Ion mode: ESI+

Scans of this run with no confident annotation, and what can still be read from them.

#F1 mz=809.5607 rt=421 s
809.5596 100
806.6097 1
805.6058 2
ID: Tentative composition C40H82NaO14+. Another ion of the same compound would help confirm this.

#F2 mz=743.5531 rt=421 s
743.5532 100 precursor
742.0217 4
741.4352 3
740.4482 5
699.5287 4 C36H75O12+ (loss of C2H4O)
655.4932 4
611.4719 4 C32H67O10+
547.3347 6 C24H51O13+
524.4276 4
485.3028 3
483.3647 7
461.3923 4
373.3273 4
353.2216 6
330.3206 6
329.3042 30 C20H41O3+
309.1881 4
291.2177 3 C15H31O5+
286.2814 7
285.2794 20 C18H37O2+
265.1638 9 C12H25O6+
241.2500 4
221.1376 16 C10H21O5+
197.2278 11
178.1163 5
177.1125 36 C8H17O4+
175.0962 4 C8H15O4+
161.1169 5 C8H17O3+
134.0915 4
133.0860 31 C6H13O3+
117.0909 10 C6H13O2+
113.1334 5 C8H17+
89.0600 47 C4H9O2+
87.0445 9 C4H7O2+
85.1014 7 C6H13+
81.0711 4
ID: C38H79O13+; most likely C38H78O13 as [M+H]+. No structure assigned. Confidence 0.79.
Possible structures for C38H78O13 [M+H]+ (probability): CCCCCCCCCCCCCCOCCOCCOCCOCCOCCOCCOCCOCCOCCOCCOCCOCCO, p=46%; something else, p=54%

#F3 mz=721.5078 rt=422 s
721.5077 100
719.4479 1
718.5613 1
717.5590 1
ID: Tentative composition C36H74NaO12+. Another ion of the same compound would help confirm this.

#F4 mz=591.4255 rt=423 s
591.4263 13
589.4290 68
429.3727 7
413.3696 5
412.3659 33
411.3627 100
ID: C35H59O7+; most likely C35H58O7 as [M+H]+. No structure assigned.

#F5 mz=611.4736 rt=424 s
611.4728 100 precursor
567.4437 6
523.4333 3
416.2556 3
415.2533 22 C18H39O10+
371.2349 4
330.3076 3
329.3074 22
327.1950 5
309.1961 5
286.2856 7
285.2778 17 C18H37O2+
265.1653 13 C12H25O6+
241.2502 5
221.1393 19 C10H21O5+
197.2275 6
178.1167 4
177.1118 37 C8H17O4+
141.1665 3
134.0919 7
133.0862 61 C6H13O3+
131.0708 3 C6H11O3+
127.1503 4
117.0906 17 C6H13O2+
113.1335 3
99.1177 3 C7H15+
97.1013 3 C7H13+
89.0598 51 C4H9O2+
87.0437 6 C4H7O2+
85.1009 9 C6H13+
ID: [M+H]+ of C32H66O10; probably CCCCCCCCCCCCCCOCCOCCOCCOCCOCCOCCOCCOCCOCCO or a near isomer. Confidence 0.72.
Possible structures for C32H66O10 [M+H]+ (probability): CCCCCCCCCCCCCCOCCOCCOCCOCCOCCOCCOCCOCCOCCO, p=72%; something else, p=28%

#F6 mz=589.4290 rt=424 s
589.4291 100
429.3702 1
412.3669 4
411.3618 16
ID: C30H62NaO9+; most likely C30H62O9 as [M+Na]+. No structure assigned. Another ion of the same compound would help confirm this. Confidence 0.76.

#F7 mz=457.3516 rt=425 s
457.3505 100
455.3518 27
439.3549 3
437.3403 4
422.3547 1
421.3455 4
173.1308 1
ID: Tentative composition C24H50NaO6+. Another ion of the same compound would help confirm this.

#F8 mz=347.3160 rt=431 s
347.3168 21 precursor
285.2809 5
197.2271 5 C14H29+
152.1030 9
151.0981 100
141.1648 5 C10H21+
133.0855 31
127.1469 7
113.1327 7 C8H17+
107.0730 6
99.1169 4 C7H15+
97.1030 7
89.0598 81
86.1052 4
85.1021 14 C6H13+
ID: C20H43O4+; most likely C20H42O4 as [M+H]+. No structure assigned. This scan alone may not settle the call. Confidence 0.85.
Possible structures for C20H42O4 [M+H]+ (probability): 2-[2-(2-tetradecoxyethoxy)ethoxy]ethanol, CCCCCCCCCCCCCCOCCOCCOCCO, p=34%; 2-[2-(2-tetradecan-5-yloxyethoxy)ethoxy]ethanol, CCCCCCCCCC(CCCC)OCCOCCOCCO, p=3%; something else, p=63%

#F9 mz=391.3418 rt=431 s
391.3433 100 precursor
285.2784 6 C18H37O2+
196.1279 4
195.1233 73 C8H19O5+
177.1133 15
151.0967 7 C6H15O4+
141.1655 13
134.0890 4
133.0860 50
111.1165 3 C8H15+
107.0707 10 C4H11O3+
99.1175 5 C7H15+
89.0609 72
85.1021 13 C6H13+
ID: C22H47O5+; most likely C22H46O5 as [M+H]+. No structure assigned. This scan alone may not settle the call. Confidence 0.77.
Possible structures for C22H46O5 [M+H]+ (probability): 2-[2-[2-(2-tetradecoxyethoxy)ethoxy]ethoxy]ethanol, CCCCCCCCCCCCCCOCCOCCOCCOCCO, p=27%; 2-[2-[2-(2-tetradecan-6-yloxyethoxy)ethoxy]ethoxy]ethanol, CCCCCCCCC(CCCCC)OCCOCCOCCOCCO, p=5%; 1-[2-[2-[2-(2-hexoxyethoxy)ethoxy]ethoxy]ethoxy]octane, CCCCCCCCOCCOCCOCCOCCOCCCCCC, p=5%; 1-[2-[2-[2-(2-heptoxyethoxy)ethoxy]ethoxy]ethoxy]heptane, CCCCCCCOCCOCCOCCOCCOCCCCCCC, p=4%; 2-[2-[2-(2-tetradecan-4-yloxyethoxy)ethoxy]ethoxy]ethanol, CCCCCCCCCCC(CCC)OCCOCCOCCOCCO, p=3%; something else, p=56%

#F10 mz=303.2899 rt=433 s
303.2862 10 precursor
301.2444 6
295.1461 8
239.1668 6
227.1725 5
209.0899 7
204.1081 9
203.1536 6
179.1068 4
141.1669 4
136.0898 7
129.0497 5
128.1441 11
112.1233 7
109.0995 6
108.0726 12
107.0912 10
107.0703 99 C4H11O3+
99.1205 6
89.0603 100
85.1012 29 C6H13+
ID: Tentative composition C18H39O3+. This scan alone may not settle the call. Confidence 0.77.
Possible structures for C18H38O3 [M+H]+ (probability): 2-(2-tetradecoxyethoxy)ethanol, CCCCCCCCCCCCCCOCCOCCO, p=10%; 2-methoxy-3-tetradecoxypropan-1-ol, CCCCCCCCCCCCCCOCC(CO)OC, p=6%; 2-(2-tetradecan-4-yloxyethoxy)ethanol, CCCCCCCCCCC(CCC)OCCOCCO, p=5%; 2-(2-tetradecan-7-yloxyethoxy)ethanol, CCCCCCCC(CCCCCC)OCCOCCO, p=3%; 2-[2-(8-ethyldodecan-6-yloxy)ethoxy]ethanol, CCCCCC(CC(CC)CCCC)OCCOCCO, p=3%; something else, p=73%

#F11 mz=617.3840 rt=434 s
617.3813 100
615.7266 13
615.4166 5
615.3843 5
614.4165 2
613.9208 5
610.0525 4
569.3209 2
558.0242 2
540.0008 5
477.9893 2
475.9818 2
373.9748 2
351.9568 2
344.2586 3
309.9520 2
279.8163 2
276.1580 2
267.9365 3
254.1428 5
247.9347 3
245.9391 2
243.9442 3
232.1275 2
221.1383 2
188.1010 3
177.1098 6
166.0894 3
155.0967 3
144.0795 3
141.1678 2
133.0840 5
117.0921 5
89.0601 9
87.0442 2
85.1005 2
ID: By mass alone: 89.0601 C4H9O2+, 87.0442 C4H7O2+, 85.1005 C6H13+. Commonly read as 89.0601 (polyethylene glycol unit), though other structures fit.

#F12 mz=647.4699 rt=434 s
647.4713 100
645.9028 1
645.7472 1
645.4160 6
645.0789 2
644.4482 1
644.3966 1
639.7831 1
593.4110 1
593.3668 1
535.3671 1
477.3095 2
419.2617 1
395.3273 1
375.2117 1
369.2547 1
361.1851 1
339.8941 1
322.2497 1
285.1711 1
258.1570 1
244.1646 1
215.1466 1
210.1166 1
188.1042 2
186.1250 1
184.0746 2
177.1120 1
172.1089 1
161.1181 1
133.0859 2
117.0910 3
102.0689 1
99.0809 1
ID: By mass alone: 133.0859 C6H13O3+, 117.0910 C6H13O2+, 99.0809 C6H11O+. Commonly read as 133.0859 (polyethylene glycol unit), though other structures fit.

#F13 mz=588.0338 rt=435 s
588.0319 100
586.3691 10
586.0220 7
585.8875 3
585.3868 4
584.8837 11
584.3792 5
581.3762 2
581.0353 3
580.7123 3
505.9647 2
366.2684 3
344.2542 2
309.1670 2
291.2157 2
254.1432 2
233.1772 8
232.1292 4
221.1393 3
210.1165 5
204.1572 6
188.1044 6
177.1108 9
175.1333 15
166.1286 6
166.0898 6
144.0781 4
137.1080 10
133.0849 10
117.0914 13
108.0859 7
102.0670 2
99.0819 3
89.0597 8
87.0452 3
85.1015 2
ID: By mass alone: 137.1080 C8H13N2+, 117.0914 C6H13O2+, 89.0597 C4H9O2+, 85.1015 C6H13+. Commonly read as 89.0597 (polyethylene glycol unit), though other structures fit.

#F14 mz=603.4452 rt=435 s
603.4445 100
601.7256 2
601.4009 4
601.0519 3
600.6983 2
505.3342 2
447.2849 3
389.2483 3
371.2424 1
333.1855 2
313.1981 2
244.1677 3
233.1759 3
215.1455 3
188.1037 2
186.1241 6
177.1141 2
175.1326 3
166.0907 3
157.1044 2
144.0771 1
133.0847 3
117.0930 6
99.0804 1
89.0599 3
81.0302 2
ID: Tentative composition C31H64NaO9+. Another ion of the same compound would help confirm this.

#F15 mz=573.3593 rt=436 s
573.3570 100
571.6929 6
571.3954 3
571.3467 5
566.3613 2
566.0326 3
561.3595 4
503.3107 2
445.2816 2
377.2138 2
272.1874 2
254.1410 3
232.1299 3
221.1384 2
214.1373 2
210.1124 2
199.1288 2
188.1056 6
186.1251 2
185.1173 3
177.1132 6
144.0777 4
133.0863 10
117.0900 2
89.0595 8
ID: By mass alone: 133.0863 C6H13O3+, 89.0595 C4H9O2+. Commonly read as 133.0863 (polyethylene glycol unit), 89.0595 (polyethylene glycol unit), though other structures fit.

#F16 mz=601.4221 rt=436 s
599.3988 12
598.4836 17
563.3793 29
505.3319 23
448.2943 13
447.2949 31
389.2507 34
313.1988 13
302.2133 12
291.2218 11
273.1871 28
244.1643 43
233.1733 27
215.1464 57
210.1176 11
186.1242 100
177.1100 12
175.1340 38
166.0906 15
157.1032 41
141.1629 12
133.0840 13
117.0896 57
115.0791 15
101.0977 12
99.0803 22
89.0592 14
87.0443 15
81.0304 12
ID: By mass alone: 99.0803 C6H11O+, 89.0592 C4H9O2+, 87.0443 C4H7O2+.
